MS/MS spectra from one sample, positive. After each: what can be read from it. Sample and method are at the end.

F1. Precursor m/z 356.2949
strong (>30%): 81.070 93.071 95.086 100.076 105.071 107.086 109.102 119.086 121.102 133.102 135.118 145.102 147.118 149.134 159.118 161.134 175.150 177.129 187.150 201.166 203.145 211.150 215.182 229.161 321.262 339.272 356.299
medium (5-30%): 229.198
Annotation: Small ions: 107.086 C8H11+, 100.076 C5H10NO+, 95.086 C7H11+. Retention 8.9 min.

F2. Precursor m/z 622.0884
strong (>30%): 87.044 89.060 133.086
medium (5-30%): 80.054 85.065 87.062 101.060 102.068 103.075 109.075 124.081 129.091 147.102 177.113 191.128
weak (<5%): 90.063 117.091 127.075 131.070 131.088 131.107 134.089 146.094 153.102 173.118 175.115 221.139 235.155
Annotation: Small ions: 133.086 C6H13O3+, 89.060 C4H9O2+, 87.044 C4H7O2+. Retention 9.0 min.

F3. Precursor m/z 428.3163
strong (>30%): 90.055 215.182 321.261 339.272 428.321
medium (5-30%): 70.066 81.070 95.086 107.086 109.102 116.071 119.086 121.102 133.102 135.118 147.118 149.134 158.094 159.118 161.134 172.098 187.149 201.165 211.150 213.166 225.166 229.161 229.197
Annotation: The ion is C27H42NO3+. A better scan would help confirm this. Retention 9.0 min.

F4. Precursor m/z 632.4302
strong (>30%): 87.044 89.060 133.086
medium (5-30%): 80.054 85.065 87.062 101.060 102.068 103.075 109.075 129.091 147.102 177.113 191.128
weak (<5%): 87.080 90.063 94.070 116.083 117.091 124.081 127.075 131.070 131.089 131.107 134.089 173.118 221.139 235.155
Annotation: Small ions: 133.086 C6H13O3+, 89.060 C4H9O2+, 87.044 C4H7O2+. Candidate ion formulas, none certain: C33H63NO8P+, score 0.45; C32H62N3O7S+, score 0.08. Retention 9.1 min.

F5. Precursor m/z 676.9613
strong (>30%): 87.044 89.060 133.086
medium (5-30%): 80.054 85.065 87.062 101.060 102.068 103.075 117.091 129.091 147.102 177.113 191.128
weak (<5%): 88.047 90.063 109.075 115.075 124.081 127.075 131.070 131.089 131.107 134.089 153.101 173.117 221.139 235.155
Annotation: Small ions: 133.086 C6H13O3+, 89.060 C4H9O2+, 87.044 C4H7O2+. Retention 9.3 min.

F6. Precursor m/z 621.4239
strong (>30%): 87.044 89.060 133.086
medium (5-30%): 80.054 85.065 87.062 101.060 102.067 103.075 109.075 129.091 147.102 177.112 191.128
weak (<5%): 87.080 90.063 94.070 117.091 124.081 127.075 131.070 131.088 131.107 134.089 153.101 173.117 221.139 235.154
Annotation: Small ions: 133.086 C6H13O3+, 89.060 C4H9O2+, 87.044 C4H7O2+. Candidate ion formulas, none certain: C32H61O11+, score 0.19. Retention 9.4 min.

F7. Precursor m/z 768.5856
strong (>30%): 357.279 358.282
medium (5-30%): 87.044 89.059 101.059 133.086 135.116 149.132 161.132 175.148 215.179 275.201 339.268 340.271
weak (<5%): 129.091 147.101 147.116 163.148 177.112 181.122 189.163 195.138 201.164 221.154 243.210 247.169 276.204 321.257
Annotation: [M+H]+ of C48H78O7; a weak lead is CC(CCC(=O)OC1CCC2(C)C(CCC3C2CC(O)C2(C)C(C(C)CCC(=O)O)CCC32)C1)C1CCC2C3CCC4CC(O)CCC4(C)C3CC(O)C12C or something close to it. The selected precursor is its M+1 isotope peak. Estimated probability 0.51. Retention 9.4 min.

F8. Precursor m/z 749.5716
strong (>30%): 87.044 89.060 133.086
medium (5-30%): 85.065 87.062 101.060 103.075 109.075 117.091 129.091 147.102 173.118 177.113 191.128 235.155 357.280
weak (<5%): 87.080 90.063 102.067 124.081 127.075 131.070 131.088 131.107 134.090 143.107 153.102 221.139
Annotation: Small ions: 133.086 C6H13O3+, 89.060 C4H9O2+, 87.044 C4H7O2+. Retention 9.5 min.

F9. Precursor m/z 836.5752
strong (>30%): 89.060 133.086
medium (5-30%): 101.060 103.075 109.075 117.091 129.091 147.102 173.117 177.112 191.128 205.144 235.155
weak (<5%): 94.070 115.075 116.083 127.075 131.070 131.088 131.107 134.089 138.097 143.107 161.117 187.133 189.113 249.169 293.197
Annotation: Small ions: 133.086 C6H13O3+, 101.060 C5H9O2+, 89.060 C4H9O2+. Retention 9.5 min.

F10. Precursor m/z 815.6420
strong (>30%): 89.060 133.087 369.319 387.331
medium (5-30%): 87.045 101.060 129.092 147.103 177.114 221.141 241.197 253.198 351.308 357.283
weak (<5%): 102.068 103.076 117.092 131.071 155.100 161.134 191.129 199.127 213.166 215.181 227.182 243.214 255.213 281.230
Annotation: Small ions: 101.060 C5H9O2+, 89.060 C4H9O2+, 87.045 C4H7O2+. Retention 9.5 min.

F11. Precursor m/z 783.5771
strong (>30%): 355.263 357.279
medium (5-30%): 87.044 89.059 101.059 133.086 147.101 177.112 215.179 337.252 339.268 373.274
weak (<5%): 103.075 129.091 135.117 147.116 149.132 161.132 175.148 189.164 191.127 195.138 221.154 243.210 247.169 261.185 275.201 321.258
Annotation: Small ions: 89.059 C4H9O2+, 87.044 C4H7O2+. Retention 9.6 min.

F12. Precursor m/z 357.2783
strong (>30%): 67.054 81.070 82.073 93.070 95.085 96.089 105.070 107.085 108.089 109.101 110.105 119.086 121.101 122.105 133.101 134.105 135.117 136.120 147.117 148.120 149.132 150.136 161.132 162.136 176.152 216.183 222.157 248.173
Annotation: Peaks explained: 135.117 C10H15+, 109.101 C8H13+, 95.085 C7H11+, 81.070 C6H9+. Tentative composition C24H37O2+. Estimated probability 0.83. Retention 9.6 min.

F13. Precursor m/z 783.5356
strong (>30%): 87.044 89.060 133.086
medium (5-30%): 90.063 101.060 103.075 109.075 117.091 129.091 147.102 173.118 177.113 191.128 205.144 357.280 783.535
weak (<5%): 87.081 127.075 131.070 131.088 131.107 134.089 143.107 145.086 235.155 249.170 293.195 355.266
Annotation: Small ions: 133.086 C6H13O3+, 89.060 C4H9O2+, 87.044 C4H7O2+. Retention 9.6 min.

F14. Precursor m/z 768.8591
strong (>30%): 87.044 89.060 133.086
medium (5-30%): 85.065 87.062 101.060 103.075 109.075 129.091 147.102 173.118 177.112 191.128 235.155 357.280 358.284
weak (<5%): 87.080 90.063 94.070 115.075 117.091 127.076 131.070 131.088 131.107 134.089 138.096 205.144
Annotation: Small ions: 133.086 C6H13O3+, 89.060 C4H9O2+, 87.044 C4H7O2+. Retention 9.6 min.

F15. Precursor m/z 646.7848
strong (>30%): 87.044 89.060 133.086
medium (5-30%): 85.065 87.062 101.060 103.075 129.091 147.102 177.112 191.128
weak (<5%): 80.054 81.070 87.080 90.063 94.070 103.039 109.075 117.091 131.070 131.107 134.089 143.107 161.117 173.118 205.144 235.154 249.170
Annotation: Small ions: 133.086 C6H13O3+, 89.060 C4H9O2+, 87.044 C4H7O2+. Retention 9.6 min.

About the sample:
Organism: Burkholderia
Acquired on: Orbitrap ID-X
Method: Orbitrap ID-X LC-MS/MS
Medium: 2S4G
Extract: XAD resin
Dataset: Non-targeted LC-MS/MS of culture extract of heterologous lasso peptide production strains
